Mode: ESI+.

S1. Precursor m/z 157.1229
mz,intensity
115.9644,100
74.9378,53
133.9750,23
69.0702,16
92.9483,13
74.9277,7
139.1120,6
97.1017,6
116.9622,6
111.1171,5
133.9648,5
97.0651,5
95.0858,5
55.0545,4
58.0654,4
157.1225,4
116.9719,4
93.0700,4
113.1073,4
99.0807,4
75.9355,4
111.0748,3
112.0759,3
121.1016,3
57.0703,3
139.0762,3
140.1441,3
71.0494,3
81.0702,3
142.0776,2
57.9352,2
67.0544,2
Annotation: Tentative composition C9H17O2+. This ion alone may not settle the call. Some main peaks are unassigned, so the spectrum may be mixed. The spectrum may be mixed. Observed at 1109 s. Energy setting: 40.

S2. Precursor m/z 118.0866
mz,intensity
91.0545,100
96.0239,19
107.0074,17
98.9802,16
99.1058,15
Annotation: Composition C5H12NO2+; not identified further. Some main peaks are unassigned, so the spectrum may be mixed. Observed at 1109 s. Energy setting: 40.

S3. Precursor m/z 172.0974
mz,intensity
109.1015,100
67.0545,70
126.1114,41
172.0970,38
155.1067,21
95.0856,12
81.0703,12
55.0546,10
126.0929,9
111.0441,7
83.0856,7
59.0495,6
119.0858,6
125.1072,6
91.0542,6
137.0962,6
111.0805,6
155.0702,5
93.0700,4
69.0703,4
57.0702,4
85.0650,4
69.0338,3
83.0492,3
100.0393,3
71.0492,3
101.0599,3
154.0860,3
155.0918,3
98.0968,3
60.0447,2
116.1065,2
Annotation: Composition C8H14NO3+; not identified further. The spectrum may be mixed. Observed at 1109 s. Energy setting: 40.

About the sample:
Mass spectrometer: Thermo Q Exactive HF-X Orbitrap
Preparation in this study: Serum extracted with 10 volumes ice-cold 80% methanol with 13C6-hippuric acid internal standard; HILIC (SeQuant ZIC-pHILIC) LC-MS on Q Exactive HF-X, full MS with polarity switching; pooled QC with data-dependent MS/MS.
Sample metadata: run type: pooled QC; method: positive ion data-dependent MS/MS; chromatography: HILIC; SeQuant ZIC- pHILIC (150 x 2.1mm,5um); material: Blood (serum)
Dataset: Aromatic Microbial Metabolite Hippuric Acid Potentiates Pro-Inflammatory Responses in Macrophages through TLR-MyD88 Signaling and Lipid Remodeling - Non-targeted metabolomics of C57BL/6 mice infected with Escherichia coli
